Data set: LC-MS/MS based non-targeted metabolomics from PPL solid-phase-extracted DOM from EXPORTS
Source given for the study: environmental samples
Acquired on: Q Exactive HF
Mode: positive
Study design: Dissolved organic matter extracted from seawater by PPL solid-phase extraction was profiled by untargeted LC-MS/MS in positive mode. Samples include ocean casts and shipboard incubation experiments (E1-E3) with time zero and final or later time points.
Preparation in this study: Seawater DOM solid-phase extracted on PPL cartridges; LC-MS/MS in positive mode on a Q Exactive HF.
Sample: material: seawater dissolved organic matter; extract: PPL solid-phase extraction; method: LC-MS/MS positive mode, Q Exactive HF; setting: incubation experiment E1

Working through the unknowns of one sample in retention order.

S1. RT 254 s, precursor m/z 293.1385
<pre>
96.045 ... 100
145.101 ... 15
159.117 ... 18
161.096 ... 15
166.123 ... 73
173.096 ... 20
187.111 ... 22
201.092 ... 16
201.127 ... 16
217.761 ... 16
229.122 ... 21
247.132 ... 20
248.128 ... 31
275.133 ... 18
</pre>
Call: Mass differences fit CH2O2 + H2O to 229.122, C5H8O4 to 161.096. Fragments with one fitting formula: 173.096 C12H13O+, 159.117 C12H15+, 145.101 C11H13+, 96.045 C5H6NO+.

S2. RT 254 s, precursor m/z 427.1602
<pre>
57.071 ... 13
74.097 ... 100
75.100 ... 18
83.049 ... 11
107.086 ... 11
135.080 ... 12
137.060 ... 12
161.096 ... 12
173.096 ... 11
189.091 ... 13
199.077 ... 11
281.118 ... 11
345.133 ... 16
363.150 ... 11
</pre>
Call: Ion formula C20H27O10+; adduct and structure open. Another ion of the same compound would help confirm this. Estimated probability 0.91.
Annotated peaks: m/z 57.071 C4H9+; m/z 83.049 C5H7O+; m/z 107.086 C8H11+; m/z 135.080 C9H11O+; m/z 137.060 C8H9O2+; m/z 161.096 C11H13O+; m/z 173.096 C12H13O+; m/z 199.077 C13H11O2+; m/z 281.118 C18H17O3+ (C2H10O7 lost); m/z 345.133 C19H21O6+ (CH6O4 lost)

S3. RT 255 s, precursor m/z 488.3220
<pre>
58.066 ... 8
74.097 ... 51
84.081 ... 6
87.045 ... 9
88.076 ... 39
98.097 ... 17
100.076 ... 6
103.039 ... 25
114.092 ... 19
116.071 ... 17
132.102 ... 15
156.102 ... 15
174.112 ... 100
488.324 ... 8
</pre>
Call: Likely formula C25H45NO8 ([M+H]+, ion C25H46NO8+). Estimated probability 0.77.
Annotated peaks: m/z 58.066 C3H8N+; m/z 74.097 C4H12N+; m/z 84.081 C5H10N+; m/z 87.045 C4H7O2+; m/z 88.076 C4H10NO+; m/z 98.097 C6H12N+; m/z 100.076 C5H10NO+; m/z 103.039 C4H7O3+; m/z 114.092 C6H12NO+; m/z 116.071 C5H10NO2+; m/z 132.102 C6H14NO2+; m/z 156.102 C8H14NO2+; m/z 174.112 C8H16NO3+; m/z 488.324 C25H46NO8+ (precursor)

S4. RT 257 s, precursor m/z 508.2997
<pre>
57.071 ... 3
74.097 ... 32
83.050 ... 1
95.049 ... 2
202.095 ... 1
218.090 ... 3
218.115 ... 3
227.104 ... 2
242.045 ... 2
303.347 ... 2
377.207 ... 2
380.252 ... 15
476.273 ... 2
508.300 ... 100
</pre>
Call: [M+Na]+ of C24H43N3O7; best candidate, uncertain: O=C(O)CCCCCNC(=O)CCCCCNC(=O)CCCCCNC(=O)CCCCC(=O)O. Another ion of the same compound would help confirm this. Estimated probability 0.58.
Annotated peaks: m/z 57.071 C4H9+; m/z 74.097 C4H12N+; m/z 95.049 C6H7O+; m/z 202.095 C9H13N3NaO+; m/z 218.090 C9H13N3NaO2+; m/z 227.104 C10H15N2O4+; m/z 242.045 C13H8NO4+; m/z 380.252 C18H35N3NaO4+ (C6H8O3 lost); m/z 476.273 C23H39N3NaO6+ (CH4O lost); m/z 508.300 C24H43N3NaO7+ (precursor)

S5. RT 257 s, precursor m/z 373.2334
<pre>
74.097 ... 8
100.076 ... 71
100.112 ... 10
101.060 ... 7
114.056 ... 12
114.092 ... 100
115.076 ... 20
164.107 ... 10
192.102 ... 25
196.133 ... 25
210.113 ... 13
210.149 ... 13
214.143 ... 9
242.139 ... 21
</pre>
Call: [M+H]+ of C18H32N2O6; best candidate, uncertain: O=C(O)CCCCCNC(=O)CCCCC(=O)NCCCCCC(=O)O. Estimated probability 0.55.
Chance of each structure for C18H32N2O6 [M+H]+: O=C(O)CCCCCNC(=O)CCCCC(=O)NCCCCCC(=O)O 55%; none of these 45%
Annotated peaks: m/z 74.097 C4H12N+; m/z 100.076 C5H10NO+; m/z 100.112 C6H14N+; m/z 101.060 C5H9O2+; m/z 114.056 C5H8NO2+; m/z 114.092 C6H12NO+; m/z 115.076 C6H11O2+; m/z 164.107 C10H14NO+; m/z 192.102 C11H14NO2+ (C7H19NO4 lost); m/z 196.133 C11H18NO2+ (C7H15NO4 lost); m/z 210.113 C11H16NO3+ (C7H17NO3 lost); m/z 210.149 C12H20NO2+ (C6H13NO4 lost); m/z 214.143 C11H20NO3+ (C7H13NO3 lost); m/z 242.139 C12H20NO4+ (C6H13NO2 lost)

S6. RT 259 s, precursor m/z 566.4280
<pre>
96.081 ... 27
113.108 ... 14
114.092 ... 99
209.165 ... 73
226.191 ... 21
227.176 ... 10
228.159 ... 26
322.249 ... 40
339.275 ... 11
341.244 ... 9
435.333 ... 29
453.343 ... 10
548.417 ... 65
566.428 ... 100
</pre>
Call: [M+H]+ of C30H55N5O5; best candidate, uncertain: O=C1CCCCCNC(=O)CCCCCNC(=O)CCCCCNC(=O)CCCCCNC(=O)CCCCCN1. Estimated probability 0.58.
Chance of each structure for C30H55N5O5 [M+H]+: O=C1CCCCCNC(=O)CCCCCNC(=O)CCCCCNC(=O)CCCCCNC(=O)CCCCCN1 58%; none of these 42%
Annotated peaks: m/z 96.081 C6H10N+; m/z 113.108 C6H13N2+; m/z 114.092 C6H12NO+; m/z 209.165 C12H21N2O+; m/z 226.191 C12H24N3O+; m/z 227.176 C12H23N2O2+; m/z 228.159 C12H22NO3+; m/z 341.244 C18H33N2O4+; m/z 435.333 C24H43N4O3+ (C6H13NO2 lost); m/z 548.417 C30H54N5O4+ (H2O lost); m/z 566.428 C30H56N5O5+ (precursor)

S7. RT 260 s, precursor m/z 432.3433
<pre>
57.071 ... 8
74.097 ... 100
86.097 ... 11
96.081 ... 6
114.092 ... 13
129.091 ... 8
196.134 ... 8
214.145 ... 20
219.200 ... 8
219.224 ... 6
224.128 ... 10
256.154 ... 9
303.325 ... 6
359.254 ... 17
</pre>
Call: Fragments with one fitting formula: 129.091 C7H13O2+, 114.092 C6H12NO+, 96.081 C6H10N+, 86.097 C5H12N+, 74.097 C4H12N+. Formula candidates: C22H46N3O5+ (58% of fragment height).

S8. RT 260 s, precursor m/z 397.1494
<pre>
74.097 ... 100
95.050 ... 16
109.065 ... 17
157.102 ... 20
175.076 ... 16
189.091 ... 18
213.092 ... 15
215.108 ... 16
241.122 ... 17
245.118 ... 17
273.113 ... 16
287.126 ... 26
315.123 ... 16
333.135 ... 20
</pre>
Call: Likely formula C19H24O9 ([M+H]+, ion C19H25O9+). Estimated probability 0.88.
Annotated peaks: m/z 95.050 C6H7O+; m/z 109.065 C7H9O+; m/z 157.102 C12H13+; m/z 175.076 C11H11O2+; m/z 189.091 C12H13O2+; m/z 213.092 C14H13O2+ (C5H12O7 lost); m/z 215.108 C14H15O2+ (C5H10O7 lost); m/z 245.118 C15H17O3+ (C4H8O6 lost); m/z 273.113 C16H17O4+ (C3H8O5 lost); m/z 315.123 C18H19O5+ (CH6O4 lost); m/z 333.135 C18H21O6+ (CH2O2 + H2O lost)

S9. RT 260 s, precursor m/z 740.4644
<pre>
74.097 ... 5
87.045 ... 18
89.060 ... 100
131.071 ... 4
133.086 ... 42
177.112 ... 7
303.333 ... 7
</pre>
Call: [M+NH4]+ of C32H66O17, probably HO-PEG16-OH, OCCOCCOCCOCCOCCOCCOCCOCCOCCOCCOCCOCCOCCOCCOCCOCCO. Estimated probability 0.83.
Chance of each structure for C32H66O17 [M+NH4]+: HO-PEG16-OH, OCCOCCOCCOCCOCCOCCOCCOCCOCCOCCOCCOCCOCCOCCOCCOCCO 83%; none of these 17%
Annotated peaks: m/z 87.045 C4H7O2+; m/z 89.060 C4H9O2+ (piece *CCOCCO); m/z 131.071 C6H11O3+; m/z 133.086 C6H13O3+ (piece *CCOCCOCCO); m/z 177.112 C8H17O4+ (piece *CCOCCOCCOCCO)

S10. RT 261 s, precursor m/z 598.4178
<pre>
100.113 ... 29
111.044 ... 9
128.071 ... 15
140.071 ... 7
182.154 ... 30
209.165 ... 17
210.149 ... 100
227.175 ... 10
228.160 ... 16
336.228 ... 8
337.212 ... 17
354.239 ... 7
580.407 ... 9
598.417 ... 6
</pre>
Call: Likely formula C30H55N5O7 ([M+H]+, ion C30H56N5O7+). Estimated probability 0.89.
Annotated peaks: m/z 100.113 C6H14N+; m/z 111.044 C6H7O2+; m/z 128.071 C6H10NO2+; m/z 140.071 C7H10NO2+; m/z 182.154 C11H20NO+; m/z 209.165 C12H21N2O+; m/z 210.149 C12H20NO2+; m/z 227.175 C12H23N2O2+; m/z 228.160 C12H22NO3+; m/z 336.228 C18H30N3O3+; m/z 354.239 C18H32N3O4+; m/z 580.407 C30H54N5O6+ (H2O lost); m/z 598.417 C30H56N5O7+ (precursor)

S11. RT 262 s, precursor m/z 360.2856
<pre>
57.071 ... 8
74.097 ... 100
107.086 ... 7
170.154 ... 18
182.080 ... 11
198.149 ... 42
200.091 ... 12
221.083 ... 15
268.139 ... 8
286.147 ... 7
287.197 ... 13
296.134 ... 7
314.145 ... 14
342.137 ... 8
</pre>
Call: Fragments with one fitting formula: 170.154 C10H20NO+, 107.086 C8H11+, 74.097 C4H12N+, 57.071 C4H9+. Formula candidates: C18H38N3O4+ (46% of fragment height).

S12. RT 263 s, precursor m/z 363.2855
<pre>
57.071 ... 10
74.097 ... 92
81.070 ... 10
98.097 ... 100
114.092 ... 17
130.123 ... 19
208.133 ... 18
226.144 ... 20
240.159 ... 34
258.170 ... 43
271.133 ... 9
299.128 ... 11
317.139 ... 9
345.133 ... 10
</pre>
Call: Fragments with one fitting formula: 130.123 C7H16NO+, 114.092 C6H12NO+, 98.097 C6H12N+, 81.070 C6H9+, 74.097 C4H12N+. Formula candidates: C18H39N2O5+ (37% of fragment height).

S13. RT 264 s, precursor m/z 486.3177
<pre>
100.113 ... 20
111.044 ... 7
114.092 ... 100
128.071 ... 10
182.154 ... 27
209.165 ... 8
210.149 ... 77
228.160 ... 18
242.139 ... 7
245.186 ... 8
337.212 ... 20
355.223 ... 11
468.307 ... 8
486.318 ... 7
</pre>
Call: [M+H]+ of C24H43N3O7; a weak lead is O=C(O)CCCCCNC(=O)CCCCCNC(=O)CCCCCNC(=O)CCCCC(=O)O or something close to it. Estimated probability 0.51.
Chance of each structure for C24H43N3O7 [M+H]+: O=C(O)CCCCCNC(=O)CCCCCNC(=O)CCCCCNC(=O)CCCCC(=O)O 18%; none of these 82%
Annotated peaks: m/z 100.113 C6H14N+; m/z 111.044 C6H7O2+; m/z 114.092 C6H12NO+; m/z 128.071 C6H10NO2+; m/z 182.154 C11H20NO+; m/z 209.165 C12H21N2O+; m/z 210.149 C12H20NO2+; m/z 228.160 C12H22NO3+; m/z 242.139 C12H20NO4+; m/z 245.186 C12H25N2O3+; m/z 337.212 C18H29N2O4+ (C6H15NO3 lost); m/z 355.223 C18H31N2O5+ (C6H13NO2 lost); m/z 486.318 C24H44N3O7+ (precursor)

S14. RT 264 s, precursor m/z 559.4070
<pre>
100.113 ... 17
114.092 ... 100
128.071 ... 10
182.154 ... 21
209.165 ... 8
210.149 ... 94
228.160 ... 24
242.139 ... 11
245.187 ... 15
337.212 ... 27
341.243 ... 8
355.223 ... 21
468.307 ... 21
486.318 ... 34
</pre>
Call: Likely formula C28H51N3O7 ([M+NH4]+, ion C28H55N4O7+). Estimated probability 0.77.
Annotated peaks: m/z 100.113 C6H14N+; m/z 114.092 C6H12NO+; m/z 128.071 C6H10NO2+; m/z 182.154 C11H20NO+; m/z 209.165 C12H21N2O+; m/z 210.149 C12H20NO2+; m/z 228.160 C12H22NO3+; m/z 242.139 C12H20NO4+; m/z 245.187 C12H25N2O3+; m/z 355.223 C18H31N2O5+; m/z 486.318 C24H44N3O7+ (C4H11N lost)

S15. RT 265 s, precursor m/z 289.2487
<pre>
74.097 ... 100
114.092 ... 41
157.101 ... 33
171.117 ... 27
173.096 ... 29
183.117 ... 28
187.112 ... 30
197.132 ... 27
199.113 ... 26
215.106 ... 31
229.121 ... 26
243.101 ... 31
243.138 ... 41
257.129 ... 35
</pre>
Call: Fragments with one fitting formula: 114.092 C6H12NO+, 74.097 C4H12N+.

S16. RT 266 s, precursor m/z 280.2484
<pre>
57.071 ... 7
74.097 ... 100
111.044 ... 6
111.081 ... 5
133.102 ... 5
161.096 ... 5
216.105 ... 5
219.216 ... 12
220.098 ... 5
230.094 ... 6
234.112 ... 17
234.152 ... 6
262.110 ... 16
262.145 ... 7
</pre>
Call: Fragments with one fitting formula: 74.097 C4H12N+.

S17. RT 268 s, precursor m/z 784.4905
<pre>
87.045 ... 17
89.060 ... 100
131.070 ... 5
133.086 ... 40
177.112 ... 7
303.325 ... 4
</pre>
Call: [M+NH4]+ of C34H70O18, probably HO-PEG17-OH, OCCOCCOCCOCCOCCOCCOCCOCCOCCOCCOCCOCCOCCOCCOCCOCCOCCO. Likely class: Organooxygen compounds. Estimated probability 0.86.
Chance of each structure for C34H70O18 [M+NH4]+: HO-PEG17-OH, OCCOCCOCCOCCOCCOCCOCCOCCOCCOCCOCCOCCOCCOCCOCCOCCOCCO 86%; none of these 14%
Annotated peaks: m/z 87.045 C4H7O2+; m/z 89.060 C4H9O2+ (piece *CCOCCO); m/z 131.070 C6H11O3+; m/z 133.086 C6H13O3+ (piece *CCOCCOCCO); m/z 177.112 C8H17O4+ (piece *CCOCCOCCOCCO)

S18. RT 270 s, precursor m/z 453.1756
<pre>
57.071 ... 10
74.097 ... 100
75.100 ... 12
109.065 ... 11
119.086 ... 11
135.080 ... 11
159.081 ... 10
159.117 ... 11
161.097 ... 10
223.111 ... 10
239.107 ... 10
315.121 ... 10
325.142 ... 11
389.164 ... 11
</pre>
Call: Ion formula probably C22H29O10+. This scan alone may not settle the call. Some main peaks are unassigned, so the spectrum may be mixed.

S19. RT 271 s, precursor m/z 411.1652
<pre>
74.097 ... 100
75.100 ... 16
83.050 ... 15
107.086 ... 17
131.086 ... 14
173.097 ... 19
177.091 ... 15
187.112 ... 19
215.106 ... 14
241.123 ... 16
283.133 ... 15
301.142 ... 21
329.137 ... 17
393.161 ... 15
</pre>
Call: Likely formula C20H26O9 ([M+H]+, ion C20H27O9+). Estimated probability 0.92.
Annotated peaks: m/z 83.050 C5H7O+; m/z 107.086 C8H11+; m/z 131.086 C10H11+; m/z 173.097 C12H13O+; m/z 177.091 C11H13O2+; m/z 187.112 C13H15O+; m/z 241.123 C16H17O2+ (C4H10O7 lost); m/z 283.133 C18H19O3+ (C2H8O6 lost)

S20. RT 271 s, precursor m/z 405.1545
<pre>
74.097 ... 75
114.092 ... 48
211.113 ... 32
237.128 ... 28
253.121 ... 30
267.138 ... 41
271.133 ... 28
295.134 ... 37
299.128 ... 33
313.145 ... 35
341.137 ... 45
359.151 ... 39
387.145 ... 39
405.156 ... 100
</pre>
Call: Ion formula probably C21H25O8+. Estimated probability 0.85.
Chance of each structure for C21H24O8 [M+H]+: CC(=O)OC1C=CC23OC(=O)C1(C)C2C(C(=O)O)C12CC(=O)C(CO)(CCC13)C2 10%; C=C1CC23CC1(O)CCC2C12C=C(OC(C)=O)C(O)C(C)(C(=O)O1)C2C3C(=O)O 3%; none of these 87%
Annotated peaks: m/z 211.113 C15H15O+ (C6H10O7 lost); m/z 237.128 C17H17O+ (C4H8O7 lost); m/z 267.138 C18H19O2+ (C3H6O6 lost); m/z 271.133 C17H19O3+ (C4H6O5 lost); m/z 295.134 C19H19O3+ (C2H6O5 lost); m/z 299.128 C18H19O4+ (C3H6O4 lost); m/z 313.145 C19H21O4+ (C2H4O4 lost); m/z 387.145 C21H23O7+ (H2O lost); m/z 405.156 C21H25O8+ (precursor)

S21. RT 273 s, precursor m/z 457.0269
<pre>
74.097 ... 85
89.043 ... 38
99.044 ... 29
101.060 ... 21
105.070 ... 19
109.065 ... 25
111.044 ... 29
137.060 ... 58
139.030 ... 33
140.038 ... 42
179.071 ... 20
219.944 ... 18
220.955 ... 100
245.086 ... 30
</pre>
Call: Fragments with one fitting formula: 111.044 C6H7O2+, 109.065 C7H9O+, 105.070 C8H9+, 101.060 C5H9O2+, 99.044 C5H7O2+, 74.097 C4H12N+.

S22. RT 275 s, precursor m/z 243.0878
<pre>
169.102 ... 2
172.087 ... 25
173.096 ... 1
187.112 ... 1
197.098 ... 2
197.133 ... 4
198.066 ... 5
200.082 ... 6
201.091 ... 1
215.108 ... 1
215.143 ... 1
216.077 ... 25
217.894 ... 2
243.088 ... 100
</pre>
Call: [M+H]+ of C12H10N4O2; best candidate, uncertain: lumichrome, Cc1cc2nc3[nH]c(=O)[nH]c(=O)c3nc2cc1C. Likely class: Pteridines and derivatives. Estimated probability 0.67.
Chance of each structure for C12H10N4O2 [M+H]+: lumichrome, Cc1cc2nc3[nH]c(=O)[nH]c(=O)c3nc2cc1C 67%; 8,9-dimethyl-1H-pyrimido[5,4-c]cinnoline-2,4-dione, Cc1cc2nnc3c(=O)[nH]c(=O)[nH]c3c2cc1C 7%; none of these 26%
Annotated peaks: m/z 172.087 C10H10N3+ (C2HNO2 lost); m/z 198.066 C11H8N3O+ (CH3NO lost); m/z 200.082 C11H10N3O+ (HNCO lost); m/z 216.077 C11H10N3O2+ (HCN lost); m/z 243.088 C12H11N4O2+ (precursor)

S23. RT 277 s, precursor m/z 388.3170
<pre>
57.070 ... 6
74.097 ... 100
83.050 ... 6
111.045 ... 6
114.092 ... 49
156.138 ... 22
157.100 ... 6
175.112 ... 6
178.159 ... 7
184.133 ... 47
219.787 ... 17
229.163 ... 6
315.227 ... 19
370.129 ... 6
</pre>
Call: Fragments with one fitting formula: 156.138 C9H18NO+, 114.092 C6H12NO+, 111.045 C6H7O2+, 83.050 C5H7O+, 74.097 C4H12N+, 57.070 C4H9+. Formula candidates: C20H42N3O4+ (62% of fragment height).

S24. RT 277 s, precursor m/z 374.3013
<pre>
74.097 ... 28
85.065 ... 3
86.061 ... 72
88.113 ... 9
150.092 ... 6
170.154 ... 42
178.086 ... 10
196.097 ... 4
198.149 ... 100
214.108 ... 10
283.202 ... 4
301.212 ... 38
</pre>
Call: Fragments with one fitting formula: 170.154 C10H20NO+, 150.092 C9H12NO+, 88.113 C5H14N+, 86.061 C4H8NO+, 74.097 C4H12N+. Formula candidates: C19H40N3O4+ (79% of fragment height).

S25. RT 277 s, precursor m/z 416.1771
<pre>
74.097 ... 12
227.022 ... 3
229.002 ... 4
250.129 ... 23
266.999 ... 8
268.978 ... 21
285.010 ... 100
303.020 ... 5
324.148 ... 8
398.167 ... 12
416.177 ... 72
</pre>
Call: Reads as siloxane background ion. Estimated probability 0.95.

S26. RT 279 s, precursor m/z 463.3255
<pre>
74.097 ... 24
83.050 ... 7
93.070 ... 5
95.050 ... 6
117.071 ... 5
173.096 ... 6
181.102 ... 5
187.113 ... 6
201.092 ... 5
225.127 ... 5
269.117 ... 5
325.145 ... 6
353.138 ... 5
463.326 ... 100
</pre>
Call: Fragments with one fitting formula: 117.071 C9H9+, 95.050 C6H7O+, 93.070 C7H9+, 83.050 C5H7O+, 74.097 C4H12N+.

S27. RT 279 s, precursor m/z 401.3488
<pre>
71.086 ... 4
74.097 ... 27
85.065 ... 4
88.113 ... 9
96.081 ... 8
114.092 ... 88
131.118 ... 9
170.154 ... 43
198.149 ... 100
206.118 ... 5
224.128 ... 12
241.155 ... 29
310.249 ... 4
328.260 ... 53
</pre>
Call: Fragments with one fitting formula: 170.154 C10H20NO+, 131.118 C6H15N2O+, 114.092 C6H12NO+, 96.081 C6H10N+, 88.113 C5H14N+, 74.097 C4H12N+. Formula candidates: C21H45N4O3+ (81% of fragment height).

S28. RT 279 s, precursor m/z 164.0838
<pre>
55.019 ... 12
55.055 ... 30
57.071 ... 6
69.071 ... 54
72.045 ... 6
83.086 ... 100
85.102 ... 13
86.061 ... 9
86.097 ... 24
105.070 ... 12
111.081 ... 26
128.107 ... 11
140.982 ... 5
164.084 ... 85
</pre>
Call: Mass differences fit HCl to 128.107. Fragments with one fitting formula: 128.107 C7H14NO+, 111.081 C7H11O+, 105.070 C8H9+, 86.097 C5H12N+, 86.061 C4H8NO+, 85.102 C6H13+, 83.086 C6H11+, 72.045 C3H6NO+, 69.071 C5H9+.

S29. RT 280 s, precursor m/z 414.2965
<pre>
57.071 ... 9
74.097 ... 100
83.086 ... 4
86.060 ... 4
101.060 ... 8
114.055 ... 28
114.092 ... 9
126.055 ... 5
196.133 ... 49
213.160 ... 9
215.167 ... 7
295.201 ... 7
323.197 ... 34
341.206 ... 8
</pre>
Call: Likely formula C21H39N3O5 ([M+H]+, ion C21H40N3O5+). This scan alone may not settle the call. Estimated probability 0.90.
Annotated peaks: m/z 57.071 C4H9+; m/z 74.097 C4H12N+; m/z 101.060 C5H9O2+; m/z 114.055 C5H8NO2+; m/z 114.092 C6H12NO+; m/z 126.055 C6H8NO2+; m/z 196.133 C11H18NO2+; m/z 213.160 C11H21N2O2+
